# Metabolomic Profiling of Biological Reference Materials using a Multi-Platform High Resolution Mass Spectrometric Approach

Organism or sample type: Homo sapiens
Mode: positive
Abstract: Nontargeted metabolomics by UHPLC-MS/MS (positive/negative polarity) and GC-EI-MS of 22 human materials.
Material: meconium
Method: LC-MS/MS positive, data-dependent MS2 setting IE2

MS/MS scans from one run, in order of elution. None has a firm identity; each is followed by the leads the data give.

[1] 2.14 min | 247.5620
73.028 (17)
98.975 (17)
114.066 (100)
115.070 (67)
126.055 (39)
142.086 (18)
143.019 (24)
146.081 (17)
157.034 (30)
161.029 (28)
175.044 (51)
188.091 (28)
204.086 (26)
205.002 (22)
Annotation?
No annotation.

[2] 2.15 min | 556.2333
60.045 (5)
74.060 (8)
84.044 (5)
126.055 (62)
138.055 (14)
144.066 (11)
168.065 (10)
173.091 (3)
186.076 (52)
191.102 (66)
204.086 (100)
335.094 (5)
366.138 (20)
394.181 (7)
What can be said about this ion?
Ranked ion formulas (unconfirmed): C21H38N3O14+ (score 0.66, explains 88%). If right, neutral C21H37N3O14, [M+H]+. Assuming C21H38N3O14+: assigned ions: 394.181 C15H28N3O9+, 366.138 C14H24NO10+, 335.094 C8H19N2O12+, 204.086 C8H14NO5+, 191.102 C7H15N2O4+, 186.076 C8H12NO4+, 168.065 C8H10NO3+, 144.066 C6H10NO3+, 138.055 C7H8NO2+, 126.055 C6H8NO2+, 84.044 C4H6NO+, 74.060 C3H8NO+, 60.045 C2H6NO+.

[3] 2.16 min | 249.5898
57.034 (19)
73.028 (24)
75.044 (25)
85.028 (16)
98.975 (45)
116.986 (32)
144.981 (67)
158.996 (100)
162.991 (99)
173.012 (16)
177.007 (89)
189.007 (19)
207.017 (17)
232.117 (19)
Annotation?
No confident match or formula.

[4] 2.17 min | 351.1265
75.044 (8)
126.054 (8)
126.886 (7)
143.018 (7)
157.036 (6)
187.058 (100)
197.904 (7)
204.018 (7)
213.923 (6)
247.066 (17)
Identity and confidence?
Fragments with one fitting formula: 126.054 C6H8NO2+, 75.044 C3H7O2+. Ranked ion formulas (unconfirmed): C12H24NaO10+ (score 0.08, explains 55%).

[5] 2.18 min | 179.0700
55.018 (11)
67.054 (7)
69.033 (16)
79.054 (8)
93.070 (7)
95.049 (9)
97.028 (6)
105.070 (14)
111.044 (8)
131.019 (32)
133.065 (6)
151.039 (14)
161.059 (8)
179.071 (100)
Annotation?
Mass differences fit H2O to 161.059, C2H4 to 151.039, C2H2O3 to 105.070, C3H2O3 to 93.070. Fragments with one fitting formula: 111.044 C6H7O2+, 105.070 C8H9+, 97.028 C5H5O2+, 95.049 C6H7O+, 93.070 C7H9+, 79.054 C6H7+, 69.033 C4H5O+, 67.054 C5H7+, 55.018 C3H3O+.

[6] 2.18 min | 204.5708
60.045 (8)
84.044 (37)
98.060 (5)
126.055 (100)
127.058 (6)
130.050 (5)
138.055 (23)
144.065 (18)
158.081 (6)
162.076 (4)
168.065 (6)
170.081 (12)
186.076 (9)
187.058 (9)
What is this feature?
No annotation.

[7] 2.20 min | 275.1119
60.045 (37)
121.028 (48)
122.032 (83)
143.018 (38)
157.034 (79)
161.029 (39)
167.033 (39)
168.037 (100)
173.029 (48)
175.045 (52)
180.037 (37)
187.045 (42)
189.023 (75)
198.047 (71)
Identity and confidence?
Best ion formula, uncertain: C12H19O7+. This ion alone may not settle the call. Much of the strong signal is not assigned to this ion.

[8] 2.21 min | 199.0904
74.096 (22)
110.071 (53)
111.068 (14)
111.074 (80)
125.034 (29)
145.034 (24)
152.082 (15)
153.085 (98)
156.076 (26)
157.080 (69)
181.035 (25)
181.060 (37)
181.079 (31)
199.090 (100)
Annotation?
Ion formula C8H12N3O3+; adduct and structure open. What was isolated is the M+1 isotope of that ion.

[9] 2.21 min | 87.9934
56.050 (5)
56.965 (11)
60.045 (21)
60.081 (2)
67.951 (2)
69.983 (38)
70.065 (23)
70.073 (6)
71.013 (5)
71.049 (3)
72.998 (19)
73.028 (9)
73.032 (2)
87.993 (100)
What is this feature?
Mass differences fit H2O to 69.983.

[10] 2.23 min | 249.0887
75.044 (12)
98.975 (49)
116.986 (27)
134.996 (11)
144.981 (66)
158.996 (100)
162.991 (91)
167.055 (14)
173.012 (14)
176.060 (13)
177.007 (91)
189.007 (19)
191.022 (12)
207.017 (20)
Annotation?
Fragments with one fitting formula: 75.044 C3H7O2+.

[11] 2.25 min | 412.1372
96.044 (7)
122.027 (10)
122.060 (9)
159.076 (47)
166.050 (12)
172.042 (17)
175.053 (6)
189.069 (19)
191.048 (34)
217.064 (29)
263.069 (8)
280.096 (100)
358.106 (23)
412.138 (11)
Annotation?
Mass differences fit 3 H2O to 358.106, C5H8O4 to 280.096. Fragments with one fitting formula: 159.076 C6H11N2O3+, 122.060 C7H8NO+, 96.044 C5H6NO+. Ranked ion formulas (unconfirmed): C14H26N3O9S+ (score 0.27, explains 100%).

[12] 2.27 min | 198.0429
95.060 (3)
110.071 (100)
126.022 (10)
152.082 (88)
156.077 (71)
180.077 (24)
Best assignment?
Fragments with one fitting formula: 110.071 C5H8N3+. Commonly read as 110.071 (histidine immonium), though other structures fit.

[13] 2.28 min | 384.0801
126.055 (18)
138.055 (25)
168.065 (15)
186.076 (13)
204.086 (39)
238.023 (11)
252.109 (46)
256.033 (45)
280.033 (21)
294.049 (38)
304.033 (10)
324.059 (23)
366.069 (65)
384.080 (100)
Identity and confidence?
Mass differences fit H2O to 366.069, C2H4O2 to 324.059, C6H10O4 to 238.023. Fragments with one fitting formula: 168.065 C8H10NO3+, 138.055 C7H8NO2+, 126.055 C6H8NO2+.

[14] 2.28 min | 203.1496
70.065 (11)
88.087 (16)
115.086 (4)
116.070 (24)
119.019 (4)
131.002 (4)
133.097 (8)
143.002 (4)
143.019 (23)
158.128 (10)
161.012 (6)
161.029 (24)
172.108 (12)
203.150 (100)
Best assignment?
Ion formula C8H19N4O2+; adduct and structure open. (p = 0.99).
Annotated peaks: m/z 203.150 precursor | m/z 172.108 C7H14N3O2+ loss of CH5N | m/z 158.128 C7H16N3O+ loss of CH3NO | m/z 133.097 C5H13N2O2+ loss of C3H6N2 | m/z 116.070 C5H10NO2+ loss of C3H9N3 | m/z 115.086 C5H11N2O+ loss of C3H8N2O | m/z 88.087 C3H10N3+ loss of C5H9NO2 | m/z 70.065 C4H8N+ loss of C4H11N3O2

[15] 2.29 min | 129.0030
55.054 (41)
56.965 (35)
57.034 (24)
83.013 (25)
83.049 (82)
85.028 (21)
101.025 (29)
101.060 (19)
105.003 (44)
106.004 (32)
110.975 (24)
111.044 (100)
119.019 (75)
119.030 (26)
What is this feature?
No annotation.
